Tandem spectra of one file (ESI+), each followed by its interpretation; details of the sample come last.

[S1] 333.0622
above 50% of base peak: 85.0649 [C5H9O+] 203.0620 [C9H12N2NaS+] 315.1139 333.0628 [C12H14N4NaO4S+ precursor] | 20-50%: 113.0597 [C6H9O2+] | 5-20%: 123.1168 143.0256 [C3H8N2NaOS+] 145.1012 185.0515 202.1072 219.0571 [C9H12N2NaOS+] | below 5%: 131.0702 143.0943 216.1232
Annotation?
Likely Sulfadimethoxine, COc1cc(NS(=O)(=O)c2ccc(N)cc2)nc(OC)n1 (C12H14N4O4S, [M+Na]+). This ion alone may not settle the call. Confidence 0.74. Retention 2.9 min.

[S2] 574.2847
above 50% of base peak: 159.0653 [C7H11O4+] 216.1232 [C10H18NO4+] 360.1653 [C16H26NO8+] | 20-50%: 99.0441 [C5H7O2+] 123.1168 [C9H15+] 574.2839 [C27H44NO12+ precursor] | 5-20%: 81.0701 [C6H9+] 84.0809 [C5H10N+] 102.0914 [C5H12NO+] 115.0390 [C5H7O3+] | below 5%: 86.0965 145.0496 [C6H9O4+] 176.0918 [C7H14NO4+] 386.1815
Annotation?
Tentative composition C27H44NO12+. Confidence 0.78. Retention 2.9 min.

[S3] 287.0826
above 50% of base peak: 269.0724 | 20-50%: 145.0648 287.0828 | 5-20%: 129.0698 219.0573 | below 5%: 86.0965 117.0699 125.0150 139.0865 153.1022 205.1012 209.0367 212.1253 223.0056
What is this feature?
Neutral losses: H2O to 269.0724. Tentative formulas, best first: C15H12FN2O3+ (80% of fragment height); C16H16O3P+ (76% of fragment height). The first would be C15H11FN2O3 as [M+H]+. If C15H12FN2O3+: fragments: 269.0724 C15H10FN2O2+, 219.0573 C11H8FN2O2+, 145.0648 C10H9O+, 129.0698 C10H9+. Retention 2.9 min.

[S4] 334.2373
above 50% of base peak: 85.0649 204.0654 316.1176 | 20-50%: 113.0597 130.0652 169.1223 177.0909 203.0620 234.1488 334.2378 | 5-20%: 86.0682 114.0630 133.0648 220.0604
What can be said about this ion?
Composition C20H32NO3+; not identified further. This scan alone may not settle the call. Retention 2.9 min.

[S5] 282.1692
above 50% of base peak: 282.1696 [C15H24NO4+ precursor] | 20-50%: 167.0577 [C8H9NO3+•] 182.0811 [C9H12NO3+] | below 5%: 149.0470 150.0554 164.0706 [C9H10NO2+] 267.1466 [C14H21NO4+•]
What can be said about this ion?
Likely formula C15H23NO4 ([M+H]+, ion C15H24NO4+). Confidence 0.80. Retention 2.9 min.
Structure candidates for C15H23NO4 [M+H]+, most likely first: CN(C)c1ccc(C(=O)OCCCCCCO)cc1O (in silico) (10%); something else (90%)

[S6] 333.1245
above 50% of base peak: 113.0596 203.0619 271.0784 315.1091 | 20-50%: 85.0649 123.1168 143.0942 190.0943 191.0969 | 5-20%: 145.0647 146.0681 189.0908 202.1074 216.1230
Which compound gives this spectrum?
Tentative composition C18H22O4P+. This scan alone may not settle the call. Retention 2.9 min.

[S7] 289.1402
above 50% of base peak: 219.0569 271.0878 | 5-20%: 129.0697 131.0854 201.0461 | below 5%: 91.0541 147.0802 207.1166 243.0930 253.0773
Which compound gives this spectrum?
Tentative composition C15H22NaO4+. This ion alone may not settle the call. Much of the strong signal is not assigned to this ion. Retention 2.9 min.

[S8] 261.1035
above 50% of base peak: 185.0514 203.0619 | 20-50%: 261.1032 [C15H18O2P+ precursor] | 5-20%: 143.0256 [C6H8O2P+] 183.0358 | below 5%: 113.0597 120.0806 125.0149 199.1329 219.0570
Annotation?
Likely formula C15H17O2P ([M+H]+, ion C15H18O2P+). Confidence 0.73. Retention 2.9 min.
Structure candidates for C15H17O2P [M+H]+, most likely first: 2-(diphenylphosphoryl)-2-propanol, CC(C)(O)P(=O)(c1ccccc1)c1ccccc1 (6%); 1-diphenylphosphorylpropan-1-ol, CCC(O)P(=O)(c1ccccc1)c1ccccc1 (4%); something else (90%)

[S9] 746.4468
above 50% of base peak: 213.1234 [C10H17N2O3+] | 20-50%: 183.1492 [C10H19N2O+] | 5-20%: 116.0706 [C5H10NO2+] 421.2444 | below 5%: 86.0965 115.0867 120.0807 211.1445 296.1961 324.1916 393.2515 423.2594 506.3322 534.3277
Identity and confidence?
Tentative composition C37H60N7O9+. Confidence 0.57. Retention 3.0 min.

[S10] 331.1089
above 50% of base peak: 189.0910 [C12H13O2+] 269.0724 [C15H10FN2O2+ (loss of C2H6O2)] 313.0983 [C17H14FN2O3+ (loss of H2O)] | 20-50%: 145.0648 [C10H9O+] | 5-20%: 117.0698 [C9H9+] 129.0698 [C10H9+] 205.1012 219.0570 [C11H8FN2O2+] 331.1121 [C17H16FN2O4+ precursor] | below 5%: 86.0966 113.0597 [C6H9O2+] 125.0151 128.0619 209.0361
Identity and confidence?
Tentative composition C17H16FN2O4+. This scan alone may not settle the call. Confidence 0.70. Retention 3.0 min.

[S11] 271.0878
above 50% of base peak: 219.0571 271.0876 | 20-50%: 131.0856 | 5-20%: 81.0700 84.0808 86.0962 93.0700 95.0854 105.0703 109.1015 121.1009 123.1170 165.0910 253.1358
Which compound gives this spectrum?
By mass alone: 131.0856 C10H11+, 105.0703 C8H9+, 93.0700 C7H9+, 86.0962 C5H12N+, 84.0808 C5H10N+, 81.0700 C6H9+. Retention 3.0 min.

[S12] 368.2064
above 50% of base peak: 131.0941 368.2069 [C19H30NO6+ precursor] | 20-50%: 130.0862 [C6H12NO2+] | 5-20%: 84.0806 [C5H10N+] 86.0966 [C5H12N+] 102.0911 [C5H12NO+] 113.0596 [C6H9O2+] 120.0805 [C8H10N+] 121.0645 [C8H9O+] 152.1067 [C9H14NO+] 157.0974 226.1624 | below 5%: 115.0866 225.1593
What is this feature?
Tentative composition C19H30NO6+. This scan alone may not settle the call. Confidence 0.80. Retention 3.0 min.

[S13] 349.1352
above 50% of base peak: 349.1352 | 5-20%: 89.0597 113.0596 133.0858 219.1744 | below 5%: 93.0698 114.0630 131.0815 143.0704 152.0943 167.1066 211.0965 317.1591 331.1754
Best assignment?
By mass alone: 143.0704 C7H11O3+, 131.0815 C5H11N2O2+, 93.0698 C7H9+, 89.0597 C4H9O2+. Retention 3.1 min.

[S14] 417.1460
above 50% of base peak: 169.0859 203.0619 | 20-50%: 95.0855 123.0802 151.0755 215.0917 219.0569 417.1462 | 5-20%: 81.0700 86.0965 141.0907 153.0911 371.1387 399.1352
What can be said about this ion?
Neutral losses: H2O to 399.1352. By mass alone: 95.0855 C7H11+, 86.0965 C5H12N+, 81.0700 C6H9+. Retention 3.1 min.

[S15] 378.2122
above 50% of base peak: 97.0648 [C6H9O+] 113.0597 [C6H9O2+] | 20-50%: 343.1752 [C17H27O7+ (loss of H2O + NH3)] | 5-20%: 125.0597 [C7H9O2+] 143.0702 [C7H11O3+] 167.1068 [C10H15O2+] 169.0860 [C9H13O3+] 187.0962 [C9H15O4+] 227.1278 [C12H19O4+] 255.1226 329.1592 [C16H25O7+ (loss of CH7NO)] | below 5%: 101.0595 175.0757 195.1012
What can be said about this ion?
Tentative composition C17H32NO8+. This scan alone may not settle the call. Confidence 0.62. Retention 3.1 min.

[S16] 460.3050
above 50% of base peak: 460.3073 [C27H42NO5+ precursor] | 5-20%: 86.0965 [C5H12N+] 113.0601 [C6H9O2+] 120.0808 [C8H10N+] 135.0806 [C9H11O+] | below 5%: 101.0711 102.1279 [C6H16N+] 119.0859 [C9H11+] 130.1230 [C7H16NO+] 147.0801 [C10H11O+] 162.0919 [C10H12NO+] 203.0630 318.1441 425.2187
What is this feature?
Tentative composition C27H42NO5+. Confidence 0.64. Retention 3.1 min.

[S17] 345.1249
above 50% of base peak: 219.0570 [C11H8FN2O2+] 327.1141 [C18H16FN2O3+ (loss of H2O)] | 20-50%: 111.0440 [C6H7O2+] 195.1014 [C11H15O3+] 239.1277 257.1089 [C15H14FN2O+ (loss of C3H4O3)] 299.1190 [C17H16FN2O2+ (loss of CH2O2)] | 5-20%: 87.0441 [C4H7O2+] 113.0596 [C6H9O2+] 125.0960 [C8H13O+] 167.1066 [C10H15O2+] | below 5%: 89.0597 133.0859 149.0963
Which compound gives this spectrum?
Tentative composition C18H18FN2O4+. Confidence 0.56. Retention 3.1 min.

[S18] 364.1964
above 50% of base peak: 113.0597 [C6H9O2+] 143.0703 [C7H11O3+] 187.0964 [C9H15O4+] | 20-50%: 83.0856 [C6H11+] 101.0597 [C5H9O2+] 119.0161 329.1585 [C16H25O7+ (loss of H2O + NH3)] | 5-20%: 81.0699 [C6H9+] 97.1010 [C7H13+] 135.0805 [C9H11O+] 144.0476 190.0528 241.1415 275.1669
Identity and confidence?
Likely formula C16H26O8 ([M+NH4]+, ion C16H30NO8+). This scan alone may not settle the call. Confidence 0.88. Retention 3.1 min.
Structure candidates for C16H26O8 [M+NH4]+, most likely first: C=C(C)C(=O)OCC(O)COCCOCC(O)COC(=O)C(=C)C (15%); C=C(C)C(=O)COC(O)COCCOCC(O)COC(=O)C(=C)C (4%); CC=CC(=O)OCC(O)COCCOCC(O)COC(=O)C=CC (4%); something else (77%)

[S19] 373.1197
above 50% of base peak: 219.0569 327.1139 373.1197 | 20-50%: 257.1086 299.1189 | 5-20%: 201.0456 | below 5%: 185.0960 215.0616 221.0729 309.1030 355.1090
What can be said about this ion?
Neutral losses: CH2O2 to 327.1139, C2H2O3 to 299.1189. Tentative formulas, best first: C20H22O5P+ (100% of fragment height); C21H22ClO4+ (100% of fragment height). Retention 3.1 min.

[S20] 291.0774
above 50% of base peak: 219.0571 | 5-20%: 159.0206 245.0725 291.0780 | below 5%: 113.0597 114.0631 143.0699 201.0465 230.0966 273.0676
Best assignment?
Neutral losses: CH2O2 to 245.0725. Tentative formulas, best first: C15H16O4P+ (88% of fragment height); C14H12FN2O4+ (88% of fragment height); C16H16ClO3+ (88% of fragment height). Retention 3.1 min.

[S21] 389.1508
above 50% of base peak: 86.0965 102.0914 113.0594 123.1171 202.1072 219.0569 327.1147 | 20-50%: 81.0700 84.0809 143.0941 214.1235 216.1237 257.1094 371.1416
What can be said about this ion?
Neutral losses: H2O to 371.1416, C5H8O4 to 257.1094. Tentative formulas, best first: C20H22FN2O5+ (96% of fragment height). The first would be C20H21FN2O5 as [M+H]+. If C20H22FN2O5+: fragments: 371.1416 C20H20FN2O4+, 327.1147 C18H16FN2O3+, 257.1094 C15H14FN2O+, 219.0569 C11H8FN2O2+, 216.1237 C10H18NO4+, 202.1072 C9H16NO4+, 123.1171 C9H15+, 113.0594 C6H9O2+, 102.0914 C5H12NO+, 86.0965 C5H12N+, 84.0809 C5H10N+, 81.0700 C6H9+. Retention 3.1 min.

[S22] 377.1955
above 50% of base peak: 135.0804 [C9H11O+] 209.1173 [C12H17O3+] | 20-50%: 273.0608 | 5-20%: 107.0489 [C7H7O+] 113.0598 [C6H9O2+] 249.0245 360.1735 | below 5%: 95.0492 114.0634 161.0958 214.0692 236.1386 272.1212 331.1199
What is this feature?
Likely Bisphenol A bis(2,3-dihydroxypropyl) ether, CC(C)(c1ccc(OCC(O)CO)cc1)c1ccc(OCC(O)CO)cc1 (C21H28O6, [M+H]+). Likely class: Benzene and substituted derivatives. Confidence 0.75. Retention 3.1 min.
Structure candidates for C21H28O6 [M+H]+, most likely first: Bisphenol A bis(2,3-dihydroxypropyl) ether, CC(C)(c1ccc(OCC(O)CO)cc1)c1ccc(OCC(O)CO)cc1 (75%); something else (25%)

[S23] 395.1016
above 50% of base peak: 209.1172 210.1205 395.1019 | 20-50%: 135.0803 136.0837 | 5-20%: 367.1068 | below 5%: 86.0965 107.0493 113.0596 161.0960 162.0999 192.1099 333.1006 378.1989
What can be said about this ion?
Tentative formulas, best first: C16H19N4O6S+ (97% of fragment height). The first would be C16H18N4O6S as [M+H]+. If C16H19N4O6S+: fragment formulas: 367.1068 C15H19N4O5S+, 209.1172 C12H17O3+, 135.0803 C9H11O+. Retention 3.2 min.

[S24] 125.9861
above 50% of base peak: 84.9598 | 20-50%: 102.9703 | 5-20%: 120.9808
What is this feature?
Probably not a sample metabolite as such: calcium adduct ion, CaC3H4NO2+. Confidence 0.65. Retention 3.2 min.

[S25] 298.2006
above 50% of base peak: 167.1431 [C11H19O+] | 20-50%: 109.1012 [C8H13+] | 5-20%: 86.0965 [C5H12N+] 99.0805 [C6H11O+] 113.0597 [C6H9O2+] 115.0391 [C5H7O3+] 123.1170 [C9H15+] 132.0655 [C5H10NO3+] 149.1324 [C11H17+] 268.1621 298.2024 [C16H28NO4+ precursor] | below 5%: 100.0392 107.0858 124.1202
Identity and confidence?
Tentative composition C16H28NO4+. Confidence 0.85. Retention 3.2 min.

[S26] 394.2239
above 50% of base peak: 113.0597 [C6H9O2+] 209.1173 [C12H17O3+] | 20-50%: 135.0804 [C9H11O+] 159.0653 [C7H11O4+] 179.1067 [C11H15O2+] | 5-20%: 115.0390 [C5H7O3+] 203.0914 [C9H15O5+] 359.1698 | below 5%: 86.0965 87.0441 107.0487 161.0956 177.0911 281.1472
What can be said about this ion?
[M+NH4]+ of C21H28O6; a weak lead is Bisphenol A bis(2,3-dihydroxypropyl) ether, CC(C)(c1ccc(OCC(O)CO)cc1)c1ccc(OCC(O)CO)cc1 or something close to it. Confidence 0.54. Retention 3.2 min.
Structure candidates for C21H28O6 [M+NH4]+, most likely first: Bisphenol A bis(2,3-dihydroxypropyl) ether, CC(C)(c1ccc(OCC(O)CO)cc1)c1ccc(OCC(O)CO)cc1 (31%); something else (69%)

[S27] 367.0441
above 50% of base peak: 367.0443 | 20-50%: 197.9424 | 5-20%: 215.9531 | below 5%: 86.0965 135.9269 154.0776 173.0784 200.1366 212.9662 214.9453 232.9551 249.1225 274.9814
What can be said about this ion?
Likely inorganic or metal-containing ion. Confidence 0.80. Retention 3.2 min.

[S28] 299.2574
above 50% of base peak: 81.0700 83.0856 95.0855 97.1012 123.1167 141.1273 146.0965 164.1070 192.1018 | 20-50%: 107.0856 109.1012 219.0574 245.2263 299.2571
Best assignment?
Neutral losses: 3 H2O to 245.2263. By mass alone: 123.1167 C9H15+, 109.1012 C8H13+, 97.1012 C7H13+, 95.0855 C7H11+, 83.0856 C6H11+, 81.0700 C6H9+. Retention 3.2 min.

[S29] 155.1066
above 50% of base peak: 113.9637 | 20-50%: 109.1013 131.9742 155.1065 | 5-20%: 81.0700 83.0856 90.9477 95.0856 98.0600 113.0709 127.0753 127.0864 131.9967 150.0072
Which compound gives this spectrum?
Tentative composition C9H15O2+. Much of the strong signal is not assigned to this ion. Retention 3.2 min.

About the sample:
Sample origin: Homo sapiens
MS platform: Q Exactive
Study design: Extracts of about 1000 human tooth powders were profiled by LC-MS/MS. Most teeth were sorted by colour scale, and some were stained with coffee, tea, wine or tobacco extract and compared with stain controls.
Run details: extract: methanol-water (1:1); material: tooth powder; method: C18 reverse phase, ESI positive, Q Exactive; clinical group: no disease reported
Data set: phase2 1000 teeth
Tags: Teeth, Stains
MassIVE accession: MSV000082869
